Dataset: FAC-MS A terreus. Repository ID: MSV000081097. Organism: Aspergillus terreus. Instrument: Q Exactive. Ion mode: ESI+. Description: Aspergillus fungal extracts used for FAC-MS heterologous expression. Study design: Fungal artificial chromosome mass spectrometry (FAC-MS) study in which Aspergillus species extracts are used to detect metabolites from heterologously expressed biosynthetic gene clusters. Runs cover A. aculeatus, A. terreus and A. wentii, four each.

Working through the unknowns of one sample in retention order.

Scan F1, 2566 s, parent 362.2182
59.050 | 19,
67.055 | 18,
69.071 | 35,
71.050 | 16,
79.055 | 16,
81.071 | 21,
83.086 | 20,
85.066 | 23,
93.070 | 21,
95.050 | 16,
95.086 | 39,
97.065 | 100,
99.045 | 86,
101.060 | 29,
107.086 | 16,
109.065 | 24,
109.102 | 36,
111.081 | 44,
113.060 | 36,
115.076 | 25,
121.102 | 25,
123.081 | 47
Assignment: By mass alone: 123.081 C8H11O+, 111.081 C7H11O+, 99.045 C5H7O2+, 97.065 C6H9O+, 95.086 C7H11+. No confident formula. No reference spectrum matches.

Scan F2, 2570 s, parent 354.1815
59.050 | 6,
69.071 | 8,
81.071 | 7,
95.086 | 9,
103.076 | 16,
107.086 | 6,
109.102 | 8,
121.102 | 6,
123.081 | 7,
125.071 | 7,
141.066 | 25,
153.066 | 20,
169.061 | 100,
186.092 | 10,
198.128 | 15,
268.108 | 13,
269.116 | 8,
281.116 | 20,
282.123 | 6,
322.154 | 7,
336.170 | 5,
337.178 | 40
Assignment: By mass alone: 169.061 C7H9N2O3+, 153.066 C7H9N2O2+, 141.066 C6H9N2O2+, 103.076 C5H11O2+, 95.086 C7H11+. No confident formula. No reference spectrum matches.

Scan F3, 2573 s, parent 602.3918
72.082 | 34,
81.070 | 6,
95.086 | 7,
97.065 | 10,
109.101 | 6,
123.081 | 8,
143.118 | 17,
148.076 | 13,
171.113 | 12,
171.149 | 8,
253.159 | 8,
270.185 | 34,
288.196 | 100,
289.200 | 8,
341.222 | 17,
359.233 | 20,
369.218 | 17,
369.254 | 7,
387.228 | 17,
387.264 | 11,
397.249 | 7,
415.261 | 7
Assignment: By mass alone: 171.149 C9H19N2O+, 171.113 C8H15N2O2+, 143.118 C7H15N2O+, 123.081 C8H11O+, 97.065 C6H9O+. No confident formula. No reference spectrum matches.

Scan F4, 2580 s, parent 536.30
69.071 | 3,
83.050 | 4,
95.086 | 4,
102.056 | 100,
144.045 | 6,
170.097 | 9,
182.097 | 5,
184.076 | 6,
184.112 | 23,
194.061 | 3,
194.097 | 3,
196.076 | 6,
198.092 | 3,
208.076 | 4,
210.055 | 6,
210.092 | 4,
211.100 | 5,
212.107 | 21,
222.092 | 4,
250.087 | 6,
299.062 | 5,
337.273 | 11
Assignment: By mass alone: 170.097 C12H12N+, 102.056 C4H8NO2+. No confident formula. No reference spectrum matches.

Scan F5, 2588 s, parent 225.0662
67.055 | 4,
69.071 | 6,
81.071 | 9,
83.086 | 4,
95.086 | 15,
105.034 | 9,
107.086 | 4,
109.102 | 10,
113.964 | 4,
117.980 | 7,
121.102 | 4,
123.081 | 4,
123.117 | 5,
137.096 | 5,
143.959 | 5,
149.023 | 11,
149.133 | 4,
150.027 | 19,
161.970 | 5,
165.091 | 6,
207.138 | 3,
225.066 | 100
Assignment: By mass alone: 165.091 C10H13O2+, 137.096 C9H13O+, 121.102 C9H13+, 109.102 C8H13+, 95.086 C7H11+. No confident formula. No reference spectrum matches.

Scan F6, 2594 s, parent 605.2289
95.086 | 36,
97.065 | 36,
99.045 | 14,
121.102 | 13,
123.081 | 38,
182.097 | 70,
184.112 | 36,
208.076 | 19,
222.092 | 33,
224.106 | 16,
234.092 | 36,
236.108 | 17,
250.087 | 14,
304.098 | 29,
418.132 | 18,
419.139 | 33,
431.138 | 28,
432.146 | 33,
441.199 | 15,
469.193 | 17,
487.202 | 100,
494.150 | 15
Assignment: By mass alone: 123.081 C8H11O+, 121.102 C9H13+, 97.065 C6H9O+, 95.086 C7H11+. No confident formula. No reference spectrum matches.

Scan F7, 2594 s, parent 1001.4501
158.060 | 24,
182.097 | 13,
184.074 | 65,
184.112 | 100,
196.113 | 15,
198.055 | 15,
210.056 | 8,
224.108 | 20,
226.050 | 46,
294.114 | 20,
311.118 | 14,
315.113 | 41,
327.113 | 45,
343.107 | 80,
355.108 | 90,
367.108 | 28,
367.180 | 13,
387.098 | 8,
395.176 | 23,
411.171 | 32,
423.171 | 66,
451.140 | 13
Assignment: By mass alone: 158.060 C10H8NO+. No confident formula. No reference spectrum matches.

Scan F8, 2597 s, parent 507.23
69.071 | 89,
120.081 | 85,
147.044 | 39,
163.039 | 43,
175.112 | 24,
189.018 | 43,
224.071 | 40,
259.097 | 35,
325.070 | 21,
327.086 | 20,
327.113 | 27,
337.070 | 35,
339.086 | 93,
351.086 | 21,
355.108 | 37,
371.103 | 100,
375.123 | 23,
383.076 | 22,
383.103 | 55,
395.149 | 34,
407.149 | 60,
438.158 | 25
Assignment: By mass alone: 120.081 C8H10N+. No confident formula. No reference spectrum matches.

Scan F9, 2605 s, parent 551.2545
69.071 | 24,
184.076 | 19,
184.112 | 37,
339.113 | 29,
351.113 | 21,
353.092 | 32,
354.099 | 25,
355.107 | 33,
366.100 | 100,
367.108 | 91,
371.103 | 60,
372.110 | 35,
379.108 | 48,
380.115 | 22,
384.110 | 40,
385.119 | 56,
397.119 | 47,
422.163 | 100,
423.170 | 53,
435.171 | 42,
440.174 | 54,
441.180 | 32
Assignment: No confident formula. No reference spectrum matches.

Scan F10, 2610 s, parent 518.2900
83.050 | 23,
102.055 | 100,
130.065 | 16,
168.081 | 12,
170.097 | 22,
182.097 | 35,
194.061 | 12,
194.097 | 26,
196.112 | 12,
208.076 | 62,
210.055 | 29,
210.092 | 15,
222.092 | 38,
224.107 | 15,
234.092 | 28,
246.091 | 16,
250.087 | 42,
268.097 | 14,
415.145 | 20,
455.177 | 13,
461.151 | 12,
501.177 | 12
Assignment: By mass alone: 170.097 C12H12N+, 168.081 C12H10N+, 130.065 C9H8N+, 102.055 C4H8NO2+. No confident formula. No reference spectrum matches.

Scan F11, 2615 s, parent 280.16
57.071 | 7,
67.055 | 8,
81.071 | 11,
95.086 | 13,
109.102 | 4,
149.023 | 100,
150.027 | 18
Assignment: By mass alone: 95.086 C7H11+. No confident formula. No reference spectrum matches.

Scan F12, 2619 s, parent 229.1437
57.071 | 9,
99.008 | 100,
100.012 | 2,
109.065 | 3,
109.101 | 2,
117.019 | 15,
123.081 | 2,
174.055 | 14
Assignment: By mass alone: 117.019 C4H5O4+, 99.008 C4H3O3+. No confident formula. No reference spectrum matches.

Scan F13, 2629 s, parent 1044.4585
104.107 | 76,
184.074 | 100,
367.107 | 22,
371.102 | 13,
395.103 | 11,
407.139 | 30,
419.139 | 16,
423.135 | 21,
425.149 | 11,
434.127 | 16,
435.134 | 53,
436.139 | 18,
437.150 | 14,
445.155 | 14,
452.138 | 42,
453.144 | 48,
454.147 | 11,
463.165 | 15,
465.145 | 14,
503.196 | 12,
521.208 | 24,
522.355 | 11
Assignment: By mass alone: 104.107 C5H14NO+. No confident formula. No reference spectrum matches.

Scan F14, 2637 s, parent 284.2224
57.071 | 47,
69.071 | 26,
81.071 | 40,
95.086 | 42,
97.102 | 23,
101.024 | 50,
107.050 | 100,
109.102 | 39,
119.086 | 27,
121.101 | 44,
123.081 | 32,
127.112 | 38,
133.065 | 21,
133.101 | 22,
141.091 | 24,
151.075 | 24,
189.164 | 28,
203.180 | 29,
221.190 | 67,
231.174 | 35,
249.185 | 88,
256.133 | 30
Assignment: By mass alone: 127.112 C8H15O+, 121.101 C9H13+, 109.102 C8H13+, 101.024 C4H5O3+, 95.086 C7H11+. No confident formula. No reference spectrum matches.

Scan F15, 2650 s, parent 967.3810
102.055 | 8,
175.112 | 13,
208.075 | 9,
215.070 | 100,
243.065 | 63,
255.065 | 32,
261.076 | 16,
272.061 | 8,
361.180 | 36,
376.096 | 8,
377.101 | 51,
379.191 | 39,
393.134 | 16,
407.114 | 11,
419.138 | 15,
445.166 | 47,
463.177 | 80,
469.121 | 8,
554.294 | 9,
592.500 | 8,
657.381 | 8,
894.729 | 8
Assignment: By mass alone: 102.055 C4H8NO2+. No confident formula. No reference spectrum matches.

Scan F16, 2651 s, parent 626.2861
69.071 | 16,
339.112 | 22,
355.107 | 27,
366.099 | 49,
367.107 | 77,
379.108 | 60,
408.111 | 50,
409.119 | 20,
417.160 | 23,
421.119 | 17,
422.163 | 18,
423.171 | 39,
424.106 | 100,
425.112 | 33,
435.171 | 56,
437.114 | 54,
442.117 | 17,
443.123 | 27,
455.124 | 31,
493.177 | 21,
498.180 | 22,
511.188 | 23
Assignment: No confident formula. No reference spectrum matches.

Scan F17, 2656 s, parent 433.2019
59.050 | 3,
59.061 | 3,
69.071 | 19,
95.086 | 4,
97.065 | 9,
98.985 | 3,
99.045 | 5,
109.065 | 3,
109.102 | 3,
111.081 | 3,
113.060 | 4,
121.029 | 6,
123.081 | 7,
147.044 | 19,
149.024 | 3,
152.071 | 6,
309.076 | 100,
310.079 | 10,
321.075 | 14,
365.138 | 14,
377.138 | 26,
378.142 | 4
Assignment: By mass alone: 152.071 C8H10NO2+, 123.081 C8H11O+, 97.065 C6H9O+. No confident formula. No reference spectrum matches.

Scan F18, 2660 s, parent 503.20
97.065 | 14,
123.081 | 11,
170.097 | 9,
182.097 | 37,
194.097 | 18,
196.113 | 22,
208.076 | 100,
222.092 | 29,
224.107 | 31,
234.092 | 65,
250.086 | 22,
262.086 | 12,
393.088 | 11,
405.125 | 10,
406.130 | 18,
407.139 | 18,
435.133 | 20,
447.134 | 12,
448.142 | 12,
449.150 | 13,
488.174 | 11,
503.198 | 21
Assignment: By mass alone: 170.097 C12H12N+, 123.081 C8H11O+, 97.065 C6H9O+. No confident formula. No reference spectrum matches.

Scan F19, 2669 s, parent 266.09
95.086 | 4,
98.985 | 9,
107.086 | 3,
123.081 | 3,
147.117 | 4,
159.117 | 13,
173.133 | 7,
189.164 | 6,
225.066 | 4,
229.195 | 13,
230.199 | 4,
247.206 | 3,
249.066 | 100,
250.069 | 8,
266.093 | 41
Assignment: No confident formula. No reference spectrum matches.

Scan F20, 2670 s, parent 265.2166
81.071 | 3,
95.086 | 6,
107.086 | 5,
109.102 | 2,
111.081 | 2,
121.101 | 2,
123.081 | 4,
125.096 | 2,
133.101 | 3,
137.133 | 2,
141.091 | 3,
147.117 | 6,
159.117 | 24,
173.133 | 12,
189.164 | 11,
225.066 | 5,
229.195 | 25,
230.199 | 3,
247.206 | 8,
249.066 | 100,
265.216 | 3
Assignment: By mass alone: 147.117 C11H15+, 107.086 C8H11+, 95.086 C7H11+. No confident formula. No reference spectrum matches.

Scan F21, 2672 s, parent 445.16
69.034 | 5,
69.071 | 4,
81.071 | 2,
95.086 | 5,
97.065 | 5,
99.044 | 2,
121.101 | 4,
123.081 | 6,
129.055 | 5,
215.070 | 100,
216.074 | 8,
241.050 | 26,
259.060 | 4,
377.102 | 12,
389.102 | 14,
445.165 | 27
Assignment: By mass alone: 123.081 C8H11O+, 95.086 C7H11+. No confident formula. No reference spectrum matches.

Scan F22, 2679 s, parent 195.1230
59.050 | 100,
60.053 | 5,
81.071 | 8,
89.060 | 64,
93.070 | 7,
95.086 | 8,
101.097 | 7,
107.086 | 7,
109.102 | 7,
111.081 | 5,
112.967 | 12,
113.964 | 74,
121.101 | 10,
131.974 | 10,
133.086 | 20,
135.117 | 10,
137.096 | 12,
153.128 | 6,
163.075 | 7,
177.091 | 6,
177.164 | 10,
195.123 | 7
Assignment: By mass alone: 133.086 C6H13O3+, 101.097 C6H13O+, 89.060 C4H9O2+. No confident formula. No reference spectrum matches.
